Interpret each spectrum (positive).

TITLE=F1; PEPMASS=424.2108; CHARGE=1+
70.0655, 32 C4H8N+; 72.0811, 29 C4H10N+; 74.0602, 8 C3H8NO+; 84.0445, 20 C4H6NO+; 84.0809, 29 C5H10N+;
86.0966, 63 C5H12N+; 102.0550, 11 C4H8NO2+; 110.0713, 10 C5H8N3+; 116.0708, 15 C5H10NO2+; 120.0808, 53 C8H10N+;
129.1024, 20 C6H13N2O+; 130.0501, 9 C5H8NO3+; 130.0865, 7 C6H12NO2+; 136.0758, 100 C8H10NO+; 137.0790, 7;
140.0682, 7; 148.0603, 14 C5H10NO4+; 166.0867, 18 C9H12NO2+; 249.1595, 40 C14H21N2O2+; 250.1622, 7;
261.1452, 7 C11H21N2O5+; 277.1538, 10 C15H21N2O3+
Annotation: Tentatively Tyr-Leu-Glu, CC(C)CC(NC(=O)C(N)Cc1ccc(O)cc1)C(=O)NC(CCC(=O)O)C(=O)O or a related isomer (C20H29N3O7, [M+H]+). Likely class: Polypeptides. (p = 0.52). Observed at 1.4 min.
Chance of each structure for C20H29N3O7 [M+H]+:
Tyr-Leu-Glu, CC(C)CC(NC(=O)C(N)Cc1ccc(O)cc1)C(=O)NC(CCC(=O)O)C(=O)O: 0.10
Leu-Tyr-Glu, CC(C)CC(N)C(=O)NC(Cc1ccc(O)cc1)C(=O)NC(CCC(=O)O)C(=O)O: 0.04
Tyr-Ile-Glu, CCC(C)C(NC(=O)C(N)Cc1ccc(O)cc1)C(=O)NC(CCC(=O)O)C(=O)O: 0.04
other: 0.82

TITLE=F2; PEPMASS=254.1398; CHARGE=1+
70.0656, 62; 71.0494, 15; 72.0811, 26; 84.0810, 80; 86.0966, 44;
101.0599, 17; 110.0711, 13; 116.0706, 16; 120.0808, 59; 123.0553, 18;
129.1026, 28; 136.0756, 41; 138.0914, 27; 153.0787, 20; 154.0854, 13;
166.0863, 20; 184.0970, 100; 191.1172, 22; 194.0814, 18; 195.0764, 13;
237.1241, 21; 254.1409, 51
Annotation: Small ions: 129.1026 C6H13N2O+, 120.0808 C8H10N+, 116.0706 C5H10NO2+, 110.0711 C5H8N3+, 101.0599 C5H9O2+, 86.0966 C5H12N+, 84.0810 C5H10N+, 72.0811 C4H10N+, 71.0494 C4H7O+, 70.0656 C4H8N+. Candidate ion formulas, none certain: C13H20NO4+ (79% of fragment height). Observed at 1.4 min.

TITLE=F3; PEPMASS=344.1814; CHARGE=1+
70.0655, 100 C4H8N+; 71.0688, 5; 72.0811, 20 C4H10N+; 84.0445, 4; 84.0809, 11 C5H10N+;
86.0965, 29 C5H12N+; 116.0706, 34 C5H10NO2+; 129.1023, 8 C6H13N2O+; 139.0865, 4; 167.0818, 8 C8H11N2O2+;
178.0724, 23; 183.1133, 3; 185.0921, 61 C8H13N2O3+; 186.0962, 5; 200.1408, 12;
201.1235, 8 C9H17N2O3+; 213.0869, 19 C9H13N2O4+; 228.1354, 3; 229.1198, 4; 229.1548, 15 C11H21N2O3+;
298.1763, 4; 344.1834, 9 C15H26N3O6+ (precursor)
Annotation: Tentatively Asp-Pro-Ile, CCC(C)C(NC(=O)C1CCCN1C(=O)C(N)CC(=O)O)C(=O)O or a related isomer (C15H25N3O6, [M+H]+). (p = 0.52). Observed at 1.5 min.
Chance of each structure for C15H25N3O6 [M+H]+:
Asp-Pro-Ile, CCC(C)C(NC(=O)C1CCCN1C(=O)C(N)CC(=O)O)C(=O)O: 0.23
Asp-Pro-Leu, CC(C)CC(NC(=O)C1CCCN1C(=O)C(N)CC(=O)O)C(=O)O: 0.16
other: 0.61

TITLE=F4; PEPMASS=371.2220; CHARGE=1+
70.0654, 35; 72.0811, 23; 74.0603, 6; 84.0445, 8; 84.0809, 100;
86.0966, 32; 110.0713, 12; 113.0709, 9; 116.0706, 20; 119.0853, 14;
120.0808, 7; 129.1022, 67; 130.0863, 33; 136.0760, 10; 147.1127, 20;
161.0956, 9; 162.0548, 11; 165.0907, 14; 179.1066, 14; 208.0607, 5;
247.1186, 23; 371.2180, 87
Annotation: Small ions: 147.1127 C6H15N2O2+, 136.0760 C8H10NO+, 120.0808 C8H10N+, 119.0853 C9H11+, 116.0706 C5H10NO2+, 113.0709 C5H9N2O+, 86.0966 C5H12N+, 84.0809 C5H10N+, 84.0445 C4H6NO+, 74.0603 C3H8NO+, 72.0811 C4H10N+, 70.0654 C4H8N+. Observed at 1.5 min.

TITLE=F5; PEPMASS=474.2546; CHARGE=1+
70.0655, 35 C4H8N+; 72.0811, 61 C4H10N+; 84.0446, 12 C4H6NO+; 84.0809, 26 C5H10N+; 86.0966, 100 C5H12N+;
102.0551, 10 C4H8NO2+; 116.0707, 20 C5H10NO2+; 129.1024, 25 C6H13N2O+; 130.0864, 7 C6H12NO2+; 143.1178, 11 C7H15N2O+;
148.0605, 6 C5H10NO4+; 171.1127, 9 C8H15N2O2+; 183.1123, 7 C9H15N2O2+; 199.1810, 14 C11H23N2O+; 200.1392, 6 C9H18N3O2+;
201.1241, 10 C9H17N2O3+; 215.1400, 11 C10H19N2O3+; 227.1760, 7 C12H23N2O2+; 228.1336, 12 C10H18N3O3+; 243.1337, 12 C11H19N2O4+;
247.1286, 6 C10H19N2O5+; 249.1083, 7 C9H17N2O6+
Annotation: Best ion formula, uncertain: C20H36N5O8+. A better scan would help confirm this. (p = 0.76). Observed at 1.5 min.

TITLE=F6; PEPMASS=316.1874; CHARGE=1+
60.0449, 5 C2H6NO+; 70.0655, 32 C4H8N+; 72.0811, 8 C4H10N+; 84.0810, 8 C5H10N+; 86.0966, 36 C5H12N+;
87.0554, 6 C3H7N2O+; 116.0707, 100 C5H10NO2+; 117.0741, 5; 129.1023, 7 C6H13N2O+; 173.1286, 58 C8H17N2O2+;
174.1324, 5; 199.1806, 4; 201.1234, 10 C9H17N2O3+
Annotation: Tentatively Ser-Leu-Pro, CC(C)CC(NC(=O)C(N)CO)C(=O)N1CCCC1C(=O)O or a related isomer (C14H25N3O5, [M+H]+). Likely class: Carboxylic acids and derivatives. (p = 0.52). Observed at 1.5 min.
Chance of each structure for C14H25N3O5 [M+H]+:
Ser-Ile-Pro, CCC(C)C(NC(=O)C(N)CO)C(=O)N1CCCC1C(=O)O: 0.17
Ser-Leu-Pro, CC(C)CC(NC(=O)C(N)CO)C(=O)N1CCCC1C(=O)O: 0.05
Ile-Ser-Pro, CCC(C)C(N)C(=O)NC(CO)C(=O)N1CCCC1C(=O)O: 0.05
other: 0.73

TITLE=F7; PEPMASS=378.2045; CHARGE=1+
70.0655, 100 C4H8N+; 71.0688, 4; 72.0811, 35 C4H10N+; 84.0447, 5 C4H6NO+; 84.0810, 15 C5H10N+;
86.0966, 19 C5H12N+; 110.0713, 5 C5H8N3+; 116.0707, 70 C5H10NO2+; 120.0808, 34 C8H10N+; 129.1022, 7 C6H13N2O+;
136.0757, 45 C8H10NO+; 169.1336, 62 C9H17N2O+; 170.1373, 7; 182.0815, 4 C9H12NO3+; 196.0604, 10 C9H10NO4+;
197.1285, 28 C10H17N2O2+; 217.0977, 9 C12H13N2O2+; 235.1445, 26 C13H19N2O2+; 245.0923, 5 C13H13N2O3+; 262.1183, 11 C13H16N3O3+;
263.1419, 7; 378.2040, 19 C19H28N3O5+ (precursor)
Annotation: Tentatively Val-Tyr-Pro, CC(C)C(N)C(=O)NC(Cc1ccc(O)cc1)C(=O)N1CCCC1C(=O)O or a related isomer (C19H27N3O5, [M+H]+). Likely class: Carboxylic acids and derivatives. (p = 0.52). Observed at 1.5 min.
Chance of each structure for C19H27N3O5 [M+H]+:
Val-Tyr-Pro, CC(C)C(N)C(=O)NC(Cc1ccc(O)cc1)C(=O)N1CCCC1C(=O)O: 0.25
Tyr-Val-Pro, CC(C)C(NC(=O)C(N)Cc1ccc(O)cc1)C(=O)N1CCCC1C(=O)O: 0.21
other: 0.54

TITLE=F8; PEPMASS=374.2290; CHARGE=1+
70.0655, 11 C4H8N+; 72.0811, 9 C4H10N+; 84.0446, 3; 84.0810, 19 C5H10N+; 86.0966, 100 C5H12N+;
87.0998, 5; 116.0707, 6 C5H10NO2+; 129.1022, 18 C6H13N2O+; 148.0604, 9 C5H10NO4+; 199.1806, 45 C11H23N2O+;
200.1842, 6; 227.1757, 15 C12H23N2O2+; 261.1443, 7 C11H21N2O5+
Annotation: Tentatively Ile-Ile-Glu, CCC(C)C(N)C(=O)NC(C(=O)NC(CCC(=O)O)C(=O)O)C(C)CC or a related isomer (C17H31N3O6, [M+H]+). (p = 0.51). Observed at 1.5 min.
Chance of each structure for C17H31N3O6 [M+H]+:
Ile-Ile-Glu, CCC(C)C(N)C(=O)NC(C(=O)NC(CCC(=O)O)C(=O)O)C(C)CC: 0.16
Leu-Leu-Glu, CC(C)CC(N)C(=O)NC(CC(C)C)C(=O)NC(CCC(=O)O)C(=O)O: 0.10
Ile-Leu-Glu, CCC(C)C(N)C(=O)NC(CC(C)C)C(=O)NC(CCC(=O)O)C(=O)O: 0.07
Leu-Ile-Glu, CCC(C)C(NC(=O)C(N)CC(C)C)C(=O)NC(CCC(=O)O)C(=O)O: 0.05
other: 0.62

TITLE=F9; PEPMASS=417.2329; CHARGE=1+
60.0449, 6 C2H6NO+; 70.0656, 35 C4H8N+; 72.0811, 69 C4H10N+; 74.0603, 8 C3H8NO+; 84.0446, 13 C4H6NO+;
84.0809, 30 C5H10N+; 86.0966, 100 C5H12N+; 102.0549, 6 C4H8NO2+; 110.0715, 12 C5H8N3+; 116.0707, 20 C5H10NO2+;
120.0810, 9 C8H10N+; 129.1022, 29 C6H13N2O+; 130.0860, 6 C6H12NO2+; 143.1182, 9 C7H15N2O+; 148.0603, 9 C5H10NO4+;
157.1337, 6 C8H17N2O+; 162.0554, 6 C9H8NO2+; 171.1128, 7 C8H15N2O2+; 182.0810, 6 C9H12NO3+; 201.1234, 6 C9H17N2O3+;
208.0601, 7 C10H10NO4+; 247.1288, 7 C10H19N2O5+
Annotation: Best ion formula, uncertain: C18H33N4O7+. (p = 0.66). Observed at 1.6 min.

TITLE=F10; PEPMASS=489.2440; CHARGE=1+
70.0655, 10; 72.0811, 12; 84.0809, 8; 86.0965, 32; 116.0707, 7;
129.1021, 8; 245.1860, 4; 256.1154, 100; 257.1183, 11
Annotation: Small ions: 116.0707 C5H10NO2+, 86.0965 C5H12N+, 84.0809 C5H10N+, 72.0811 C4H10N+, 70.0655 C4H8N+. Candidate ion formulas, none certain: C22H37N2O10+ (97% of fragment height). Observed at 1.6 min.

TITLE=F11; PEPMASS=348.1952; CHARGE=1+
55.0548, 3; 70.0655, 14 C4H8N+; 72.0811, 100 C4H10N+; 73.0843, 4; 84.0445, 3;
84.0809, 12 C5H10N+; 86.0966, 19 C5H12N+; 104.0529, 4; 110.0714, 4; 114.0663, 4;
116.0708, 6 C5H10NO2+; 120.0805, 3; 129.1021, 7 C6H13N2O+; 130.0864, 3; 150.0585, 13 C5H12NO2S+;
170.0602, 4; 171.1493, 70 C9H19N2O+; 172.1526, 7; 199.1441, 29 C10H19N2O2+; 200.1478, 3;
249.1267, 5 C10H21N2O3S+ (C5H9NO lost); 348.1927, 5 C15H30N3O4S+ (precursor)
Annotation: Tentatively Val-Val-Met, CSCCC(NC(=O)C(NC(=O)C(N)C(C)C)C(C)C)C(=O)O or a related isomer (C15H29N3O4S, [M+H]+). (p = 0.55). Observed at 1.6 min.
Chance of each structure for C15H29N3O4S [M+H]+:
Val-Val-Met, CSCCC(NC(=O)C(NC(=O)C(N)C(C)C)C(C)C)C(=O)O: 0.55
other: 0.45

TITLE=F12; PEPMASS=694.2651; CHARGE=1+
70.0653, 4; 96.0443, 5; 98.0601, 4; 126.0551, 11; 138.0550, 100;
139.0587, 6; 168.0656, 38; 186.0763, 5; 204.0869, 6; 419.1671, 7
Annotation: Candidate ion formulas, none certain: C28H44N3O17+ (100% of fragment height). Observed at 1.6 min.

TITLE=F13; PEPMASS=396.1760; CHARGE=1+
60.0449, 15 C2H6NO+; 70.0655, 79 C4H8N+; 72.0811, 91 C4H10N+; 74.0603, 39 C3H8NO+; 84.0446, 25 C4H6NO+;
84.0810, 64 C5H10N+; 86.0966, 100 C5H12N+; 101.0710, 12 C4H9N2O+; 102.0550, 29 C4H8NO2+; 110.0713, 28 C5H8N3+;
116.0706, 36 C5H10NO2+; 120.0807, 55 C8H10N+; 129.1022, 66 C6H13N2O+; 130.0864, 15 C6H12NO2+; 136.0758, 30 C8H10NO+;
140.0706, 35 C7H10NO2+; 166.0866, 23 C9H12NO2+; 168.0656, 27 C8H10NO3+; 185.0930, 13 C8H13N2O3+; 203.1026, 79 C8H15N2O4+;
231.0968, 51 C9H15N2O5+; 277.1185, 14 C14H17N2O4+
Annotation: Tentatively Thr-Glu-Phe, CC(O)C(N)C(=O)NC(CCC(=O)O)C(=O)NC(Cc1ccccc1)C(=O)O or a related isomer (C18H25N3O7, [M+H]+). (p = 0.52). Observed at 1.6 min.
Chance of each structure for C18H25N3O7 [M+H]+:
Thr-Glu-Phe, CC(O)C(N)C(=O)NC(CCC(=O)O)C(=O)NC(Cc1ccccc1)C(=O)O: 0.52
Glu-Thr-Phe, CC(O)C(NC(=O)C(N)CCC(=O)O)C(=O)NC(Cc1ccccc1)C(=O)O: 0.06
other: 0.42

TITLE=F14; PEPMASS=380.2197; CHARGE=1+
55.0548, 3; 70.0655, 11 C4H8N+; 72.0811, 100 C4H10N+; 73.0844, 4; 84.0809, 10 C5H10N+;
86.0966, 18 C5H12N+; 116.0706, 7 C5H10NO2+; 129.1022, 6 C6H13N2O+; 136.0757, 7 C8H10NO+; 165.0548, 4 C9H9O3+;
171.1493, 64 C9H19N2O+; 172.1529, 6; 182.0812, 8 C9H12NO3+; 199.1441, 26 C10H19N2O2+; 281.1490, 3
Annotation: Likely Val-Val-Tyr, CC(C)C(N)C(=O)NC(C(=O)NC(Cc1ccc(O)cc1)C(=O)O)C(C)C or a close isomer (C19H29N3O5, [M+H]+). Likely class: Polypeptides. (p = 0.71). Observed at 1.6 min.
Chance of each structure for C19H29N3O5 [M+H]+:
Val-Val-Tyr, CC(C)C(N)C(=O)NC(C(=O)NC(Cc1ccc(O)cc1)C(=O)O)C(C)C: 0.71
other: 0.29

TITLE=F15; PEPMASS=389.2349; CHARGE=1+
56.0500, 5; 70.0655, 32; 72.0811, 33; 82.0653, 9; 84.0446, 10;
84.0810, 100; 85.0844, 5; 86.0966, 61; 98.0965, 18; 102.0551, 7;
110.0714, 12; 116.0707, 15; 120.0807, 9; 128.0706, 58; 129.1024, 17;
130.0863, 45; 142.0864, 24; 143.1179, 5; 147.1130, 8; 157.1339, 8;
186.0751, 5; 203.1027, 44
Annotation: Small ions: 157.1339 C8H17N2O+, 120.0807 C8H10N+, 116.0707 C5H10NO2+, 102.0551 C4H8NO2+, 98.0965 C6H12N+, 86.0966 C5H12N+, 84.0810 C5H10N+, 84.0446 C4H6NO+, 82.0653 C5H8N+, 72.0811 C4H10N+, 70.0655 C4H8N+. Observed at 1.6 min.

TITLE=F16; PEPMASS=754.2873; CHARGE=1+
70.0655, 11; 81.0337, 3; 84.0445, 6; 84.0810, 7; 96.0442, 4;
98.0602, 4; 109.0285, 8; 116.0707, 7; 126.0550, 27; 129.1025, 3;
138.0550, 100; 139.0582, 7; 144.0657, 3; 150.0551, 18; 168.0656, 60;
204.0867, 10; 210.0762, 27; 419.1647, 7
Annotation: Small ions: 116.0707 C5H10NO2+, 84.0810 C5H10N+, 84.0445 C4H6NO+, 70.0655 C4H8N+. Candidate ion formulas, none certain: C30H48N3O19+ (100% of fragment height). Observed at 1.6 min.

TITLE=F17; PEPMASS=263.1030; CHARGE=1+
70.0655, 16 C4H8N+; 84.0809, 4 C5H10N+; 86.0966, 5; 91.0543, 33 C7H7+; 104.0528, 5;
116.0707, 100 C5H10NO2+; 117.0741, 5; 120.0808, 89 C8H10N+; 121.0842, 8; 130.0652, 18 C9H8N+;
130.0860, 4; 147.0918, 4; 157.0762, 8 C10H9N2+; 158.0603, 4 C10H8NO+; 175.0867, 45 C10H11N2O+ (C3H4O3 lost);
176.0901, 6; 203.0815, 52 C11H11N2O2+ (C2H4O2 lost); 204.0850, 7; 245.0921, 70 C13H13N2O3+ (H2O lost); 246.0955, 10;
263.1028, 4 C13H15N2O4+ (precursor)
Annotation: Tentatively O=C(O)CC1NC(=O)C(Cc2ccccc2)NC1=O or a related isomer (C13H14N2O4, [M+H]+). Likely class: Carboxylic acids and derivatives. (p = 0.66). Observed at 1.7 min.
Chance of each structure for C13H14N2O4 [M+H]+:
O=C(O)CC1NC(=O)C(Cc2ccccc2)NC1=O: 0.66
6-amino-3-benzyl-1,4-oxazocane-2,5,8-trione, NC1CC(=O)OC(=O)C(Cc2ccccc2)NC1=O: 0.06
other: 0.28

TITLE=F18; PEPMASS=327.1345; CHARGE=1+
70.0655, 16 C4H8N+; 72.0811, 30 C4H10N+; 86.0965, 67 C5H12N+; 116.0706, 100 C5H10NO2+; 136.0757, 6 C8H10NO+;
185.1648, 61; 213.1597, 23; 327.1390, 3
Annotation: Best ion formula, uncertain: C18H19N2O4+. This spectrum alone may not be enough to confirm it. (p = 0.58). Observed at 1.7 min.
Chance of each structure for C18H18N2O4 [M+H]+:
O=C1NC(Cc2ccc(O)cc2)C(=O)NC1Cc1ccc(O)cc1: 0.42
other: 0.58

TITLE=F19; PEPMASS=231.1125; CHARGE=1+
57.0704, 9 C4H9+; 72.0811, 33 C4H10N+; 74.0239, 6 C2H4NO2+; 84.0445, 19 C4H6NO+; 85.0649, 8 C5H9O+;
86.0965, 14; 102.0550, 16 C4H8NO2+; 130.0500, 51; 130.0648, 16 C9H8N+ indolylmethyl (quinolinium); 132.1020, 10;
144.0808, 7 C10H10N+ (C3H5NO2 lost); 146.0601, 12 C9H8NO+ (C4H7NO lost); 148.0604, 40; 154.0653, 7 C11H8N+ (C2H7NO2 lost); 158.0966, 100 C11H12N+ (C2H3NO2 lost);
159.1004, 13; 168.0809, 18 C12H10N+ (CH5NO2 lost); 188.0706, 30 C11H10NO2+ (C2H5N lost); 189.0743, 4; 214.0865, 28 C13H12NO2+ (NH3 lost);
215.0898, 5; 231.1127, 17 C13H15N2O2+ (precursor)
Annotation: Likely Tetrahydroharman-3-carboxylic acid, CC1NC(C(=O)O)Cc2c1[nH]c1ccccc21 (C13H14N2O2, [M+H]+). Likely class: Harmala alkaloids. (p = 0.88). Observed at 1.7 min.
Chance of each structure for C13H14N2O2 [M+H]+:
Tetrahydroharman-3-carboxylic acid, CC1NC(C(=O)O)Cc2c1[nH]c1ccccc21: 0.88
other: 0.12

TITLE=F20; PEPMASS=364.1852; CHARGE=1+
70.0655, 53 C4H8N+; 72.0811, 15 C4H10N+; 74.0604, 7 C3H8NO+; 84.0447, 7 C4H6NO+; 84.0809, 20 C5H10N+;
86.0966, 36 C5H12N+; 110.0713, 9 C5H8N3+; 112.0867, 7 C5H10N3+; 116.0706, 100 C5H10NO2+; 117.0742, 5;
120.0808, 38 C8H10N+; 121.0840, 4; 129.1022, 11 C6H13N2O+; 136.0758, 4 C8H10NO+; 159.0916, 4 C10H11N2+;
176.1070, 34 C11H14NO+; 186.0915, 4 C12H12NO+; 187.1439, 9 C9H19N2O2+; 217.1176, 7 C9H17N2O4+; 221.1286, 26 C12H17N2O2+;
249.1234, 13 C13H17N2O3+; 299.0913, 5
Annotation: Tentatively Phe-Thr-Pro, CC(O)C(NC(=O)C(N)Cc1ccccc1)C(=O)N1CCCC1C(=O)O or a related isomer (C18H25N3O5, [M+H]+). Likely class: Carboxylic acids and derivatives. (p = 0.62). Observed at 1.7 min.
Chance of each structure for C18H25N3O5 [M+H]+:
Phe-Thr-Pro, CC(O)C(NC(=O)C(N)Cc1ccccc1)C(=O)N1CCCC1C(=O)O: 0.62
Thr-Phe-Pro, CC(O)C(N)C(=O)NC(Cc1ccccc1)C(=O)N1CCCC1C(=O)O: 0.06
other: 0.32

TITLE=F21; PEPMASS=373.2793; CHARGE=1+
56.0499, 7 C3H6N+; 70.0655, 44 C4H8N+; 72.0811, 44 C4H10N+; 74.0602, 7 C3H8NO+; 84.0445, 18 C4H6NO+;
84.0810, 68 C5H10N+; 86.0966, 100 C5H12N+; 87.0999, 6; 88.0392, 7 C3H6NO2+; 102.0551, 11 C4H8NO2+;
110.0711, 8 C5H8N3+; 114.0663, 18 C4H8N3O+; 116.0707, 37 C5H10NO2+; 120.0811, 8 C8H10N+; 129.1023, 83 C6H13N2O+;
130.0503, 9 C5H8NO3+; 130.0866, 7 C6H12NO2+; 136.0758, 6 C8H10NO+; 148.0605, 14 C5H10NO4+; 185.1646, 11 C10H21N2O+;
199.1802, 11 C11H23N2O+; 373.2794, 11 C18H37N4O4+ (precursor)
Annotation: Tentatively Lys-Ile-Leu, CCC(C)C(NC(=O)C(N)CCCCN)C(=O)NC(CC(C)C)C(=O)O or a related isomer (C18H36N4O4, [M+H]+). Likely class: Polypeptides. (p = 0.52). Observed at 1.7 min.

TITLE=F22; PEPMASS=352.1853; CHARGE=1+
69.0702, 6 C5H9+; 70.0654, 15 C4H8N+; 72.0811, 13 C4H10N+; 75.0555, 8 C2H7N2O+; 84.0446, 4 C4H6NO+;
84.0809, 17 C5H10N+; 86.0965, 100 C5H12N+; 87.0998, 7; 110.0712, 4 C5H8N3+; 116.0705, 6 C5H10NO2+;
129.1022, 10 C6H13N2O+; 136.0757, 21 C8H10NO+; 138.0529, 3; 143.1179, 50 C7H15N2O+; 144.1215, 4;
165.0547, 14 C9H9O3+; 171.1129, 15 C8H15N2O2+; 173.1285, 4; 182.0812, 30 C9H12NO3+; 193.0973, 4 C10H13N2O2+;
239.1023, 11 C11H15N2O4+; 352.1861, 5 C17H26N3O5+ (precursor)
Annotation: Tentatively Gly-Ile-Tyr, CCC(C)C(NC(=O)CN)C(=O)NC(Cc1ccc(O)cc1)C(=O)O or a related isomer (C17H25N3O5, [M+H]+). (p = 0.51). Observed at 1.7 min.
Chance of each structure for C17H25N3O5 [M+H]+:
Gly-Leu-Tyr, CC(C)CC(NC(=O)CN)C(=O)NC(Cc1ccc(O)cc1)C(=O)O: 0.07
Gly-Ile-Tyr, CCC(C)C(NC(=O)CN)C(=O)NC(Cc1ccc(O)cc1)C(=O)O: 0.06
Ile-Gly-Tyr, CCC(C)C(N)C(=O)NCC(=O)NC(Cc1ccc(O)cc1)C(=O)O: 0.06
Leu-Gly-Tyr, CC(C)CC(N)C(=O)NCC(=O)NC(Cc1ccc(O)cc1)C(=O)O: 0.05
other: 0.76

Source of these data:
Sample origin: Mus musculus
MS platform: Q Exactive
Study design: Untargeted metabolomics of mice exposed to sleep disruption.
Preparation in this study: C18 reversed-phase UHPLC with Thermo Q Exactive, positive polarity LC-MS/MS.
Treatment: sleep disruption (group not specified)
Strain: C57BL/6N
Method: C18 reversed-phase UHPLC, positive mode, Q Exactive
Study: ONR MouseStudy
Tags: Sleep disruption
